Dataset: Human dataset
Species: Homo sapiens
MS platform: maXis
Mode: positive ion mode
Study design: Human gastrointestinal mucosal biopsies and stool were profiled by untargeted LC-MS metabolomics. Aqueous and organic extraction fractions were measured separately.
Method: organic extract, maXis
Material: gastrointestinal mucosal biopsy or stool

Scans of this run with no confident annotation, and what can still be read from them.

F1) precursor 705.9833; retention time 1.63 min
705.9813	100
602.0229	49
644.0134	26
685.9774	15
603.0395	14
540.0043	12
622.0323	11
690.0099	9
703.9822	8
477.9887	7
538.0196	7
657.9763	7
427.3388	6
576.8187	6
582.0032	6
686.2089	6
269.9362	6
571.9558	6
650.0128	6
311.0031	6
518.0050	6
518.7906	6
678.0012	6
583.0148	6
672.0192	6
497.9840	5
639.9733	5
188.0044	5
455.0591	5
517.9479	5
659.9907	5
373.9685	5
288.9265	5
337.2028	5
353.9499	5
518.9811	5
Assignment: Precursor loses HF to 685.9774, CH4S to 657.9763.

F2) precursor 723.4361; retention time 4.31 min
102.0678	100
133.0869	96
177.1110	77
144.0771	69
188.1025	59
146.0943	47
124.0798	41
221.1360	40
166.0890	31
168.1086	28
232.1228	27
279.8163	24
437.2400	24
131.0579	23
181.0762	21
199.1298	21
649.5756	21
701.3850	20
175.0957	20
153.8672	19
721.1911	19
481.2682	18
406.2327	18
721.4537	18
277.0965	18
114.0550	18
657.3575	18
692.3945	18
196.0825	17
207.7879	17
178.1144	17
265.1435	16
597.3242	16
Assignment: Likely HO-PEG16-OH, OCCOCCOCCOCCOCCOCCOCCOCCOCCOCCOCCOCCOCCOCCOCCOCCO or a close isomer (C32H66O17, [M+H]+).
Chance of each structure for C32H66O17 [M+H]+: 42% HO-PEG16-OH, OCCOCCOCCOCCOCCOCCOCCOCCOCCOCCOCCOCCOCCOCCOCCOCCO; 58% something else
Peak assignments: 133.0869: C6H13O3+; 175.0957: C8H15O4+; 177.1110: C8H17O4+; 221.1360: C10H21O5+; 265.1435: C15H21O4+

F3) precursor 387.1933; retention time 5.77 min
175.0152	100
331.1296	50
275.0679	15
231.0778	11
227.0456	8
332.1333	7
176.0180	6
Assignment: Best ion formula, uncertain: C19H32O6P+.
Chance of each structure for C19H31O6P [M+H]+: 18% CC(C)(C)c1ccc(OP2(=O)OCC(CO)(CO)CO2)c(C(C)(C)C)c1 (in silico); 82% something else
Peak assignments: 175.0152: C6H8O4P+; 227.0456: C10H12O4P+; 231.0778: C10H16O4P+; 275.0679: C11H16O6P+; 331.1296: C15H24O6P+

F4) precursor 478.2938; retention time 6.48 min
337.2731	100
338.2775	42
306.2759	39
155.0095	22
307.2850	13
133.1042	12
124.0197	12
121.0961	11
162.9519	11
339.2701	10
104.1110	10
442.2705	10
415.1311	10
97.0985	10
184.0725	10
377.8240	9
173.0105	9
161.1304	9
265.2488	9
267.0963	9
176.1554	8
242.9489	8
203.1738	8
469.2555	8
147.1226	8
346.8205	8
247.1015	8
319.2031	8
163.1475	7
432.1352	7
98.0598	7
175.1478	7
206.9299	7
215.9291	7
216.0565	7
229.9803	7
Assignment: Best ion formula, uncertain: C23H45NO7P+. Likely class: Glycerophospholipids.
Peak assignments: 98.0598: C5H8NO+; 155.0095: C3H8O5P+; 163.1475: C12H19+; 175.1478: C13H19+; 267.0963: C10H20O6P+; 306.2759: C20H36NO+; 319.2031: C16H32O4P+; 337.2731: C21H37O3+; 442.2705: C23H41NO5P+

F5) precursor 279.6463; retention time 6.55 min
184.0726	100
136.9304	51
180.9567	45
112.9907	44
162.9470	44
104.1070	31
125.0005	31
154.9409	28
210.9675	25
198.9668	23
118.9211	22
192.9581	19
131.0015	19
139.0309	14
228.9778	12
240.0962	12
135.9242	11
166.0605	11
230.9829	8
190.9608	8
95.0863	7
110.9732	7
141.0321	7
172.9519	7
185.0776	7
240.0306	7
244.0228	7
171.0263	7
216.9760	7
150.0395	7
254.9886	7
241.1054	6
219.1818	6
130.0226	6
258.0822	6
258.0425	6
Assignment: Unassigned.

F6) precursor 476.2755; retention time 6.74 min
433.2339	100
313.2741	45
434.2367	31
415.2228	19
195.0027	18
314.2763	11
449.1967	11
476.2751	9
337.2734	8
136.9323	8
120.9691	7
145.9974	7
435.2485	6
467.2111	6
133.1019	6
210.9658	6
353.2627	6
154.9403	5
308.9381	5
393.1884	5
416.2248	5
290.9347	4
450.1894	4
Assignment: Probably LPE 16:0, C21H44NO7P, as [M+Na]+.
Peak assignments: 120.9691: C2H2O4P+; 133.1019: C10H13+; 145.9974: C2H6NNaO3P+; 195.0027: C3H9NaO6P+; 313.2741: C19H37O3+; 353.2627: C19H38NaO4+; 415.2228: C19H37NaO6P+; 433.2339: C19H39NaO7P+; 476.2751: C21H44NNaO7P+ (precursor)

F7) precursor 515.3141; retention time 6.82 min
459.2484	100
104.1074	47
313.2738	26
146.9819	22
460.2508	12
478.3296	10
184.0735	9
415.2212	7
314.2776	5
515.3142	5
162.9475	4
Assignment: Precursor loses C4H8 to 459.2484. Fragments with one fitting formula: 104.1074 C5H14NO+. Often a marker: 104.1074 (choline); isomers are possible.

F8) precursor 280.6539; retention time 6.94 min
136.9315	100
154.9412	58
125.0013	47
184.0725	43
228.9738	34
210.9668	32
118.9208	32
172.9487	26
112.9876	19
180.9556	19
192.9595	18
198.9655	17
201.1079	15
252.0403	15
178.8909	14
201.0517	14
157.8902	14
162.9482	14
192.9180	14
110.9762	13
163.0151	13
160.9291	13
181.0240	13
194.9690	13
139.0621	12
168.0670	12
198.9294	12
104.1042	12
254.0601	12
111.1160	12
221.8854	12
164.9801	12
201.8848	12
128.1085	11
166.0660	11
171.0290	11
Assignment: Likely inorganic or metal-containing ion.

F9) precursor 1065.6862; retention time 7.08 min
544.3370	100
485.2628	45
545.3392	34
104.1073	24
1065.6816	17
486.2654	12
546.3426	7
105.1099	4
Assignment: Composition C52H104N2NaO14P2+; not identified further. Some main peaks are unassigned, so the spectrum may be mixed.

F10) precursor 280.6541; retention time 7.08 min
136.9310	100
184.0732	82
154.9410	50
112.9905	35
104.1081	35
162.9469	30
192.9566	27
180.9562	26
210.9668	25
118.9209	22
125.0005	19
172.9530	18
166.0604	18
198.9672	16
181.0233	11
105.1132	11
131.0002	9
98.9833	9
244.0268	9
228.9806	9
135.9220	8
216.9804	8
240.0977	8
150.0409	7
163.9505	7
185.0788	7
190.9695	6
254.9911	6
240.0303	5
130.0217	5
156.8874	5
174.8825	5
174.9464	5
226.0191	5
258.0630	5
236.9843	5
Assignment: Likely inorganic or metal-containing ion.

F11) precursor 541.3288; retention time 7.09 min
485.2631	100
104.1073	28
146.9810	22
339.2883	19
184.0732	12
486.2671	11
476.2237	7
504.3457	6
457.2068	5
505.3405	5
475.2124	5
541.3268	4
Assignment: Precursor loses C4H8 to 485.2631. Fragments with one fitting formula: 104.1073 C5H14NO+. Often a marker: 104.1073 (choline); isomers are possible.

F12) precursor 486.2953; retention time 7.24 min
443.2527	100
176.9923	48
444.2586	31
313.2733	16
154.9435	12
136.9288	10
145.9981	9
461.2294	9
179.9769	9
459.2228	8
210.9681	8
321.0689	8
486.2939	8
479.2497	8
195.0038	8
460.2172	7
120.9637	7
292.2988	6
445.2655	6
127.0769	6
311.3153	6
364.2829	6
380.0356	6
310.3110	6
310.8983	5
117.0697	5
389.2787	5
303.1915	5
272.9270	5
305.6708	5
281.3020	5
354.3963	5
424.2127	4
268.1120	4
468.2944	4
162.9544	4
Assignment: A weak lead: LPE O-18:2, C23H46NO6P, [M+Na]+.
Peak assignments: 117.0697: C9H9+; 145.9981: C2H6NNaO3P+; 176.9923: C3H7NaO5P+; 310.3110: C20H40NO+; 313.2733: C19H37O3+; 443.2527: C21H41NaO6P+; 445.2655: C21H43NaO6P+; 486.2939: C23H46NNaO6P+ (precursor)

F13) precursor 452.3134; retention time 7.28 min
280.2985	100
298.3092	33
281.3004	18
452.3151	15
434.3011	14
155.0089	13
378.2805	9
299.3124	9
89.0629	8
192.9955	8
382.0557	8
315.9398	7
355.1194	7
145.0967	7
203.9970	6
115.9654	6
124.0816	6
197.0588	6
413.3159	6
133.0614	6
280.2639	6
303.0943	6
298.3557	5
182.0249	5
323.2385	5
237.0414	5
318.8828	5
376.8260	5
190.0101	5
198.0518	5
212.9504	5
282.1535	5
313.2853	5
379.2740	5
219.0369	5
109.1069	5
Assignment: Best ion formula, uncertain: C22H47NO6P+.
Peak assignments: 155.0089: C3H8O5P+; 198.0518: C5H13NO5P+; 280.2639: C18H34NO+; 280.2985: C19H38N+; 298.3092: C19H40NO+; 434.3011: C22H45NO5P+; 452.3151: C22H47NO6P+ (precursor)

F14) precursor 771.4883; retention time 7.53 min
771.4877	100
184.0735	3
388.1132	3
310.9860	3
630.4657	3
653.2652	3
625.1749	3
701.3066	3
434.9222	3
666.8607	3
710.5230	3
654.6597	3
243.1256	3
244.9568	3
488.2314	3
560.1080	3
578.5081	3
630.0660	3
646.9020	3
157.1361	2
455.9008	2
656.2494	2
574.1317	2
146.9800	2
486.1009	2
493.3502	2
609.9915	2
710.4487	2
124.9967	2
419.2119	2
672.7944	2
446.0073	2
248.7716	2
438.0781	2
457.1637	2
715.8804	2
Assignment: Best ion formula, uncertain: C40H72N2O10P+.

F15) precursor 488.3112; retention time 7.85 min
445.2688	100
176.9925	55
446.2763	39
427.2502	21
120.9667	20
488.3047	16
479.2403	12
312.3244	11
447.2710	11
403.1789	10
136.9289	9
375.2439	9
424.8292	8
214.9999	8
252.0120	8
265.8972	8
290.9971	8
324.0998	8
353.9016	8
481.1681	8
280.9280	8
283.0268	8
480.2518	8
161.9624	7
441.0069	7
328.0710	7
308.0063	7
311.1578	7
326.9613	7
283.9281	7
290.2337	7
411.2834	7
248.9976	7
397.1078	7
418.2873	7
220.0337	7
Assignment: Probably LPE O-18:1, C23H48NO6P, as [M+Na]+.
Peak assignments: 176.9925: C3H7NaO5P+; 220.0337: C5H12NNaO5P+; 312.3244: C20H42NO+; 411.2834: C20H44O6P+; 445.2688: C21H43NaO6P+; 488.3047: C23H48NNaO6P+ (precursor)
